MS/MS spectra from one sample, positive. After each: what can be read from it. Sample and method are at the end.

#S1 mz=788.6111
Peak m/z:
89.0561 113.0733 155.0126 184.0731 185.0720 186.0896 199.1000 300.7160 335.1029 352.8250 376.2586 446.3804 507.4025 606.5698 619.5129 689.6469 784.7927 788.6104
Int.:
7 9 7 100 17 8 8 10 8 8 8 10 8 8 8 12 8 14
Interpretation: Ion formula probably C44H87NO8P+. This scan alone may not settle the call. RT = 597 s

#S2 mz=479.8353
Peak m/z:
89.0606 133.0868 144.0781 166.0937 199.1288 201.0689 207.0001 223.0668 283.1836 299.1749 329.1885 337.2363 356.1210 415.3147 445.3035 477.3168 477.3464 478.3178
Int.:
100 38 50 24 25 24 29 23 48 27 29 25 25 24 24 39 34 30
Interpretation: Fragments with one fitting formula: 89.0606 C4H9O2+. Often a marker: 89.0606 (polyethylene glycol unit); isomers are possible. RT = 495 s

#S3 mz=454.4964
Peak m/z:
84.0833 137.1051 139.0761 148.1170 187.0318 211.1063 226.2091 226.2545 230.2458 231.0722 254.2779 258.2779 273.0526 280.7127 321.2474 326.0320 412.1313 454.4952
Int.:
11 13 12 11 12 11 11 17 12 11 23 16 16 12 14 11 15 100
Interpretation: Ion formula probably C30H64NO+. This scan alone may not settle the call. Much of the strong signal is not assigned to this ion. RT = 650 s

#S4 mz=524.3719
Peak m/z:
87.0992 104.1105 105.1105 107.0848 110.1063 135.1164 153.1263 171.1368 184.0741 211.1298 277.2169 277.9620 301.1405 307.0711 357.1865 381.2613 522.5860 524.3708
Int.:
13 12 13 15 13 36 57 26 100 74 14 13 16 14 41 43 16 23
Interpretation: Main product ions: 171.1368 C10H19O2+, 153.1263 C10H17O+, 135.1164 C10H15+. Ion formula probably C26H55NO7P+. RT = 453 s

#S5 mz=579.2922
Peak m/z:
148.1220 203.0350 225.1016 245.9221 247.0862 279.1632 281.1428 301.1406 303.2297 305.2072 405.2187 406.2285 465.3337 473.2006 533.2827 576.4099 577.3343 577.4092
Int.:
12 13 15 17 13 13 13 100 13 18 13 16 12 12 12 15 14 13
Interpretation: Losses from the precursor: CH2O2 to 533.2827. RT = 459 s

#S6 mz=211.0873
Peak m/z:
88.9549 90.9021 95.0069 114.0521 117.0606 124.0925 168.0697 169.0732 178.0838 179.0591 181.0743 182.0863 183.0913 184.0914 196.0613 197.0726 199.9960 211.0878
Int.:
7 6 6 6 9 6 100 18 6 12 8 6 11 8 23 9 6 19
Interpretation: Losses from the precursor: CO to 183.0913. Ion C13H11N2O+, likely [M+H]+ of C13H10N2O; structure open. RT = 218 s

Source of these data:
Organism or sample type: Pseudomonas aeruginosa
Mass spectrometer: maXis
This injection: treatment: no bicarbonate (control); strain: PAO1
Data set: Bicarbonate and Pseudomonas 3D
Tags: 3D Microbial culture
MassIVE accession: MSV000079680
